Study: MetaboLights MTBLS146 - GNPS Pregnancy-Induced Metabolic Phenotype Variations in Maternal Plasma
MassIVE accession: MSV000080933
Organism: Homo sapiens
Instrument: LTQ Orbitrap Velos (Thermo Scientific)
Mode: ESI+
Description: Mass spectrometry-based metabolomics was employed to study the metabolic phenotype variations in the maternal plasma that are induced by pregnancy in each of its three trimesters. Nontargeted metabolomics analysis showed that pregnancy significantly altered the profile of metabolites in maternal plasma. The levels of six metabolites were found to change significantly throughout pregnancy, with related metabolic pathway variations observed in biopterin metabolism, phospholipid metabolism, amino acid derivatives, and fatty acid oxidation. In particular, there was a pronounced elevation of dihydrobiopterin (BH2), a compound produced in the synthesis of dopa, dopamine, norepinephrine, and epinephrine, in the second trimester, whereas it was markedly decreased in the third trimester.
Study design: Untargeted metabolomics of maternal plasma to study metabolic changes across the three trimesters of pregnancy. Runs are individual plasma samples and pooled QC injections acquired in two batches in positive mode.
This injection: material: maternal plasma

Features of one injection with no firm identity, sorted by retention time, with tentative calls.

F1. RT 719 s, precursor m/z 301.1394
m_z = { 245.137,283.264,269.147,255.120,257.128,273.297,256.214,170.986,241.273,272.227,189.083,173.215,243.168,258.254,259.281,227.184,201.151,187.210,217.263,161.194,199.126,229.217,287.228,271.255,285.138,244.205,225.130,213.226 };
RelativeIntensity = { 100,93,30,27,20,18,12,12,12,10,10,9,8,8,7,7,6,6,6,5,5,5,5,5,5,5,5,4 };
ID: Tentative composition C16H22NaO4+. This ion alone may not settle the call. Much of the strong signal is not assigned to this ion.

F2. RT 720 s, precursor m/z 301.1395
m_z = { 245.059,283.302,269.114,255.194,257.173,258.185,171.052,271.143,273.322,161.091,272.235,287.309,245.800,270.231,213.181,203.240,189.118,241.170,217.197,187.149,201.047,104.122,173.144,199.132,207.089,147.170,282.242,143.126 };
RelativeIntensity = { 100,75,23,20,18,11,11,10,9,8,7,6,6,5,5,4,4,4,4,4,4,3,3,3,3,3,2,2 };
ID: Tentative composition C16H22NaO4+. This ion alone may not settle the call. Much of the strong signal is not assigned to this ion.

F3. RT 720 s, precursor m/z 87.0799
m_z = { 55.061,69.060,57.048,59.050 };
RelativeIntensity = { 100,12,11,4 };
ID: Ion formula C5H11O+; adduct and structure open. A better scan would help confirm this. Much of the strong signal is not assigned to this ion.

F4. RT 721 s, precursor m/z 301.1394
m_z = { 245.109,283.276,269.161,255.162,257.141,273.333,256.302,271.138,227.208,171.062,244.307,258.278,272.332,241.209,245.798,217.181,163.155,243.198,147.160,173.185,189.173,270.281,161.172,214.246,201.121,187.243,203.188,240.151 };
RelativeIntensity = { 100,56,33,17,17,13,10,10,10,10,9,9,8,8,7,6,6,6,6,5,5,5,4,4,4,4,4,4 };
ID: Tentative composition C16H22NaO4+. This ion alone may not settle the call. Much of the strong signal is not assigned to this ion.

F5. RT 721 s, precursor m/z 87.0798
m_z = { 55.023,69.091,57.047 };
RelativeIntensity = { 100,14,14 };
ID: Tentative composition C5H11O+. A better scan would help confirm this. Much of the strong signal is not assigned to this ion.

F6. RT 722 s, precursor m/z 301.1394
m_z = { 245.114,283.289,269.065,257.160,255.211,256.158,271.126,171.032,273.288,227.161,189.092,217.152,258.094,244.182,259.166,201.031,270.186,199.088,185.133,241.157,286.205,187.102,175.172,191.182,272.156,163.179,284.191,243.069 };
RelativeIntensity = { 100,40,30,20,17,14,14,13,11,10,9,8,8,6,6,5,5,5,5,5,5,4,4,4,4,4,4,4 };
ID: Tentative composition C16H22NaO4+. This ion alone may not settle the call. Much of the strong signal is not assigned to this ion.

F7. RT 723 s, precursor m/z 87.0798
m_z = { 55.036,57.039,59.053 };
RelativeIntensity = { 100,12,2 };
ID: Ion formula C5H11O+; adduct and structure open. A better scan would help confirm this. Much of the strong signal is not assigned to this ion.

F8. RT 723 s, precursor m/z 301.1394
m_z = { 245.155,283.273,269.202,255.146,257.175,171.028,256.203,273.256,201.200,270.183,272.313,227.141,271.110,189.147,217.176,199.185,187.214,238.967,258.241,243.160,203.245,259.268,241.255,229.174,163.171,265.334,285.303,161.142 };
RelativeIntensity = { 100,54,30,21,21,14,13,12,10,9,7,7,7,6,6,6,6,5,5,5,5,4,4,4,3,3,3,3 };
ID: Tentative composition C16H22NaO4+. This ion alone may not settle the call. Much of the strong signal is not assigned to this ion.

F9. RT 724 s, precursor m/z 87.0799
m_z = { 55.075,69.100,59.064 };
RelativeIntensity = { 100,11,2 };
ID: Ion formula C5H11O+; adduct and structure open. A better scan would help confirm this. Much of the strong signal is not assigned to this ion.

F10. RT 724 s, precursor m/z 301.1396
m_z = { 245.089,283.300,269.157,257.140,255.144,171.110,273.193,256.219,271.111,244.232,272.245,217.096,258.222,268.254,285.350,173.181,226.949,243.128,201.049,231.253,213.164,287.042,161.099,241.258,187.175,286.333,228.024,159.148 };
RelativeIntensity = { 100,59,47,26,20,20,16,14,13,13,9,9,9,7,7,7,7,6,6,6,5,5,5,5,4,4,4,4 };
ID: Tentative composition C16H22NaO4+. This ion alone may not settle the call. Much of the strong signal is not assigned to this ion.

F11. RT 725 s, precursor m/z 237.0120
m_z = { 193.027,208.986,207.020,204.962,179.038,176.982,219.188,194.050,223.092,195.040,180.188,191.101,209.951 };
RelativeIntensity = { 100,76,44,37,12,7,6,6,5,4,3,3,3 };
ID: Reads as metal adduct ion. Confidence 0.56.

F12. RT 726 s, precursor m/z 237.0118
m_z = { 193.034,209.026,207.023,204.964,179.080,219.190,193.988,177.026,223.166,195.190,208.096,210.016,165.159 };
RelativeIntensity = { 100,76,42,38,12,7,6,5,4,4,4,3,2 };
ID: Reads as inorganic or metal-containing ion. A better scan would help confirm this. Confidence 0.75.

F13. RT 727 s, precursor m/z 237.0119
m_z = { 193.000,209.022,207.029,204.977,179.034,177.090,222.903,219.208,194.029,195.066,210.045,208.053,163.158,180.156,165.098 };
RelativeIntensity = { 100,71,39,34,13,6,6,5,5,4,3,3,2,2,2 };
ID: Reads as inorganic or metal-containing ion. A better scan would help confirm this. Confidence 0.71.

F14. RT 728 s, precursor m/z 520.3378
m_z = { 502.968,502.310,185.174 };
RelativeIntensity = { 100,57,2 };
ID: Tentative composition C26H51NO7P+. A better scan would help confirm this. Much of the strong signal is not assigned to this ion.

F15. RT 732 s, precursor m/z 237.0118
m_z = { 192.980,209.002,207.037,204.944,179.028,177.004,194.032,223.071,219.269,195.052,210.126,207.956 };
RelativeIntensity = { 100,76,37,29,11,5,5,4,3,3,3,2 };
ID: Reads as inorganic or metal-containing ion. Confidence 0.80.

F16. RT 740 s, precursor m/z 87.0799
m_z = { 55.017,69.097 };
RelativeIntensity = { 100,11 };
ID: Tentative composition C5H11O+. Much of the strong signal is not assigned to this ion.

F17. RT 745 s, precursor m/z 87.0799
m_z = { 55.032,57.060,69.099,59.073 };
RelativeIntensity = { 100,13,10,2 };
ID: Tentative composition C5H11O+. A better scan would help confirm this. Much of the strong signal is not assigned to this ion.

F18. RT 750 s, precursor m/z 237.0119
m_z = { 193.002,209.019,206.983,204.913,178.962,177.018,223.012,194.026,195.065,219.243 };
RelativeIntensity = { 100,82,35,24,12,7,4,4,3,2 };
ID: Reads as inorganic or metal-containing ion. A better scan would help confirm this. Confidence 0.78.

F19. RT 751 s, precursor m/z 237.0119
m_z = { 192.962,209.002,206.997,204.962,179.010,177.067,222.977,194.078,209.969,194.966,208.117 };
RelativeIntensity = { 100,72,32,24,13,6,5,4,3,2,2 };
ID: Reads as inorganic or metal-containing ion. A better scan would help confirm this. Confidence 0.78.
